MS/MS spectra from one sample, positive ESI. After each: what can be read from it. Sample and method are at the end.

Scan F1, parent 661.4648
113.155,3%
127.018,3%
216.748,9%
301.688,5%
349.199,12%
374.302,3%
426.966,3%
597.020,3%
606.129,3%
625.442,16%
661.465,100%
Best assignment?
Best ion formula, uncertain: C37H66NaO8+. It comes off at 12.9 min.

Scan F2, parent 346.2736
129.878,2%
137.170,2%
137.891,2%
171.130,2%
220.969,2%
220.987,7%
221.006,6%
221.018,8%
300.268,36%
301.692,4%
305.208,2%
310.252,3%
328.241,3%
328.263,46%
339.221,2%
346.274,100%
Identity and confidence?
Precursor loses H2O to 328.263, CH2O2 to 300.268. No confident formula. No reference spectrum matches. It comes off at 12.6 min.

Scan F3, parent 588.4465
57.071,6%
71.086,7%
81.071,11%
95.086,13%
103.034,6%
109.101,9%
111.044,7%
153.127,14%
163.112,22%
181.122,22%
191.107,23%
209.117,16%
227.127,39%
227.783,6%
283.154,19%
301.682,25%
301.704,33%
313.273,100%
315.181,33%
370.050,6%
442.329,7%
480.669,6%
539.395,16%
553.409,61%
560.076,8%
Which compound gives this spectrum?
[M+NH4]+ of C32H58O8; a weak lead is CCCCCCCCCCCC(=O)OCC(COC(=O)CCCCCCCCCCC)OC(=O)CCC(=O)OC or something close to it. Estimated probability 0.52. It comes off at 12.1 min.
Annotated peaks: 553.409: C32H57O7+ (H2O + NH3 lost) | 539.395: C31H55O7+ (CH7NO lost) | 315.181: C16H27O6+ | 313.273: C19H37O3+ | 283.154: C15H23O5+ | 227.127: C12H19O4+ | 209.117: C12H17O3+ | 191.107: C12H15O2+ | 181.122: C11H17O2+ | 163.112: C11H15O+ | 153.127: C10H17O+ | 111.044: C6H7O2+ | 109.101: C8H13+ | 95.086: C7H11+ | 81.071: C6H9+ | 71.086: C5H11+ | 57.071: C4H9+

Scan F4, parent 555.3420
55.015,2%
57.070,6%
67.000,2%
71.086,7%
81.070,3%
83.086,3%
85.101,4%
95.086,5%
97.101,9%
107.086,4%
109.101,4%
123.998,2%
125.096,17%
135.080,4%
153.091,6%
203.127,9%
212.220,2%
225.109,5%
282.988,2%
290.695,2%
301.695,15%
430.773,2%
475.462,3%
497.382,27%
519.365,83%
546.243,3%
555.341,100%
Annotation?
Fragments with one fitting formula: 125.096 C8H13O+, 97.101 C7H13+, 95.086 C7H11+, 71.086 C5H11+. No confident formula. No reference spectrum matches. It comes off at 13.3 min.

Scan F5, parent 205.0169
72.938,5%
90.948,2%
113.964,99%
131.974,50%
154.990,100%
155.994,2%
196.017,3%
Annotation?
Reads as iron adduct ion (FeC7H9N4+). Estimated probability 0.87. It comes off at 12.1 min.

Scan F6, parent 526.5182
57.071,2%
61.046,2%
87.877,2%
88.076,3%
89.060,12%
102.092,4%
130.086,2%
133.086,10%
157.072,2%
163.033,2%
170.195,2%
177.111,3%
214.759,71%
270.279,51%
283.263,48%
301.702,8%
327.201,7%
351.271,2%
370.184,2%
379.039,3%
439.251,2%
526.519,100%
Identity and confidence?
Fragments with one fitting formula: 133.086 C6H13O3+, 102.092 C5H12NO+, 89.060 C4H9O2+. Possible markers: 89.060 (polyethylene glycol unit). No confident formula. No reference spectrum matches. It comes off at 13.5 min.

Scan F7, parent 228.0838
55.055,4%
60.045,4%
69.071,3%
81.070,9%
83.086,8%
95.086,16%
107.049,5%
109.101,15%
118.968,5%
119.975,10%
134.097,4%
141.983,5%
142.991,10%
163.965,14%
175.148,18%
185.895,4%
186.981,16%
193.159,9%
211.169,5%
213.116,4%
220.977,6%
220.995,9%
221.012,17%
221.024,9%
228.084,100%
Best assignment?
No confident formula. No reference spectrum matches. It comes off at 12.6 min.

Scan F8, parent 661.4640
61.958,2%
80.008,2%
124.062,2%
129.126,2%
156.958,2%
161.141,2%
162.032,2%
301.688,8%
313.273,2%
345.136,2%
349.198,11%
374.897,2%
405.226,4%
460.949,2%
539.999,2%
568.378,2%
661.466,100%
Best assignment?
C37H66NaO8+; most likely C37H66O8 as [M+Na]+. No structure assigned. It comes off at 12.2 min.

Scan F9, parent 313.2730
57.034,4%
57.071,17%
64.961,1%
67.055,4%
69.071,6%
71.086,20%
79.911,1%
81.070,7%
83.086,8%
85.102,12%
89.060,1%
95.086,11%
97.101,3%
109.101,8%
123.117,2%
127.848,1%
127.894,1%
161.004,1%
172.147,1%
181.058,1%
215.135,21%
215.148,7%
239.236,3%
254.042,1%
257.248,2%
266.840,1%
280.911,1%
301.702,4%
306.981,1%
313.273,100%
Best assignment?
Composition C19H37O3+; not identified further. Likely class: Glycerolipids. Estimated probability 1.00. It comes off at 12.3 min.
Annotated peaks: 313.273: C19H37O3+ (precursor) | 257.248: C16H33O2+ (C3H4O lost) | 239.236: C16H31O+ (C3H6O2 lost) | 123.117: C9H15+ | 109.101: C8H13+ | 97.101: C7H13+ | 95.086: C7H11+ | 85.102: C6H13+ | 83.086: C6H11+ | 81.070: C6H9+ | 71.086: C5H11+ | 69.071: C5H9+ | 67.055: C5H7+ | 57.071: C4H9+ | 57.034: C3H5O+

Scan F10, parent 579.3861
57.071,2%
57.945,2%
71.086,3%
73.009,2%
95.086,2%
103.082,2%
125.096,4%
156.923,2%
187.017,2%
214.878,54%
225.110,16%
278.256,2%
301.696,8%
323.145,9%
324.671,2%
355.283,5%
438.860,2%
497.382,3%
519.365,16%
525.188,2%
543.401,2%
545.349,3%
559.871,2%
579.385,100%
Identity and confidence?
Best ion formula, uncertain: C31H56NaO8+. It comes off at 12.8 min.

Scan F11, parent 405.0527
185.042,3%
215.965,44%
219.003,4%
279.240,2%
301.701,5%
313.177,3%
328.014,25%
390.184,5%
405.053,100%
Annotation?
No confident formula. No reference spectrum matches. It comes off at 12.3 min.

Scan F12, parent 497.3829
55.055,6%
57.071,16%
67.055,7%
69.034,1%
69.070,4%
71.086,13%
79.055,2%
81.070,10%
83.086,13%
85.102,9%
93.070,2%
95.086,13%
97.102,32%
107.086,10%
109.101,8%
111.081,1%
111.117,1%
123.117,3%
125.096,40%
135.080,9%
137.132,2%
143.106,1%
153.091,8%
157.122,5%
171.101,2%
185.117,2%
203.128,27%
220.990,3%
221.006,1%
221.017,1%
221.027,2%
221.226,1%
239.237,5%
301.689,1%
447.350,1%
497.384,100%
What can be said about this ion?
Best ion formula, uncertain: C29H53O6+. It comes off at 12.3 min.
Annotated peaks: 497.384: C29H53O6+ (precursor) | 239.237: C16H31O+ | 203.128: C10H19O4+ | 171.101: C9H15O3+ | 157.122: C9H17O2+ | 153.091: C9H13O2+ | 137.132: C10H17+ | 135.080: C9H11O+ | 125.096: C8H13O+ | 123.117: C9H15+ | 109.101: C8H13+ | 107.086: C8H11+ | 97.102: C7H13+ | 95.086: C7H11+ | 93.070: C7H9+ | 85.102: C6H13+ | 83.086: C6H11+ | 81.070: C6H9+ | 79.055: C6H7+ | 71.086: C5H11+ | 69.070: C5H9+ | 67.055: C5H7+ | 57.071: C4H9+ | 55.055: C4H7+

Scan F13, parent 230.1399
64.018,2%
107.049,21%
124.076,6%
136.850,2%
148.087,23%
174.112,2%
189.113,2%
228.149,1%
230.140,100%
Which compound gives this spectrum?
Fragments with one fitting formula: 148.087 C8H10N3+, 124.076 C7H10NO+. No confident formula. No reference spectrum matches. It comes off at 12.7 min.

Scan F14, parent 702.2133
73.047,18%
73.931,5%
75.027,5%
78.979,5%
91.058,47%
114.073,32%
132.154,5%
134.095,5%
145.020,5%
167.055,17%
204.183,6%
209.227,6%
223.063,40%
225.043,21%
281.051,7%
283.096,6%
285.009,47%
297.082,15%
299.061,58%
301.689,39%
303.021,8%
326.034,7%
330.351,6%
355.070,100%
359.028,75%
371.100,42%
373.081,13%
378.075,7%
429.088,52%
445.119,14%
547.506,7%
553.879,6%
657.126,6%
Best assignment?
Likely siloxane background ion. Estimated probability 0.95. It comes off at 12.5 min.

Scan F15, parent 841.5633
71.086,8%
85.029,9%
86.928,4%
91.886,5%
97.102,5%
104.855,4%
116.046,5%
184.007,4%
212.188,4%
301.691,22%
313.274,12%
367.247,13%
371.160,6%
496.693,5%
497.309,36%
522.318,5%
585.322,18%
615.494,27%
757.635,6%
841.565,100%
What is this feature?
Best ion formula, uncertain: C44H82NaO13+. This scan alone may not settle the call. It comes off at 12.0 min.

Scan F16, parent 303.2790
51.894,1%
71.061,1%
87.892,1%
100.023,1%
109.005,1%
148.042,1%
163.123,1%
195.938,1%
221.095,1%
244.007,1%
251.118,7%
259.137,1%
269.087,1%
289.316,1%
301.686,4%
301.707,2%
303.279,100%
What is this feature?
Fragments with one fitting formula: 163.123 C10H15N2+, 71.061 C3H7N2+. No confident formula. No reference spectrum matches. It comes off at 12.3 min.

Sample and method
Study organism: Synechococcus and Environmental
Mass spectrometer: Q-Exactive HF
Preparation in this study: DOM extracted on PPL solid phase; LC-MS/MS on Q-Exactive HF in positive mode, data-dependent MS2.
Study design: An interlaboratory comparison of dissolved organic matter (DOM) samples analysed by LC-MS/MS in one lab. Samples include environmental and Synechococcus-derived DOM extracts, with dilution or mixing series, plus blanks and a QC mix.
Sample: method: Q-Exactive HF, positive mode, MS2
Title: InterLab DOM Comparison Lab 8 - Raw and mzML files
Repository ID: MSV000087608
